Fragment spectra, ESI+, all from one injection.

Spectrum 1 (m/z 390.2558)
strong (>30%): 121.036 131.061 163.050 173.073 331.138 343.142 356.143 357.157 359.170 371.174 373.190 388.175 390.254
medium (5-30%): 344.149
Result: No confident match or formula. Elutes at 1.1 min.

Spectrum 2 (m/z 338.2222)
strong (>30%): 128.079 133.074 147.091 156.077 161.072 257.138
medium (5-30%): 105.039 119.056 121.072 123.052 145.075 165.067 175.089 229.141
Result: Unknown. Elutes at 0.8 min.

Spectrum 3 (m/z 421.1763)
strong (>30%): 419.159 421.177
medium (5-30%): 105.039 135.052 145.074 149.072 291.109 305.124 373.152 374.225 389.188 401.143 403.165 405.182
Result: Best ion formula, uncertain: C24H25N2O5+. Elutes at 0.5 min.

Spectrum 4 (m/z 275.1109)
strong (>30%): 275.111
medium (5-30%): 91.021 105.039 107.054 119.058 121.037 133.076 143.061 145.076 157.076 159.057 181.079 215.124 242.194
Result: Not annotated. Elutes at 0.7 min.

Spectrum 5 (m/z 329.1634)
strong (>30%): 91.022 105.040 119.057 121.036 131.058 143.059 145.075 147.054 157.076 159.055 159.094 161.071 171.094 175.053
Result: Unknown. Elutes at 1.2 min.

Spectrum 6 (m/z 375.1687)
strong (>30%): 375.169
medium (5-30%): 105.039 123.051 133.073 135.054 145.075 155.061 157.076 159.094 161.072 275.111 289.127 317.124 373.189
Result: Unknown. Elutes at 0.7 min.

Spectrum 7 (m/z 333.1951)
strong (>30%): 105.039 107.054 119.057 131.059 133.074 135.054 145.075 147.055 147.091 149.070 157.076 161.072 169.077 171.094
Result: Not annotated. Elutes at 0.8 min.

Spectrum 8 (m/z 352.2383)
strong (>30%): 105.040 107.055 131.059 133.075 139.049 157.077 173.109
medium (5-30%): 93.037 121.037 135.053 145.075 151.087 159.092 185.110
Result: No confident match or formula. Elutes at 0.4 min.

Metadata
Organism: Lobophytum sp.
Mass spectrometer: maXis
Material: soft coral extract
Project: Soft Coral Lobophytum in Sabang Island 2020
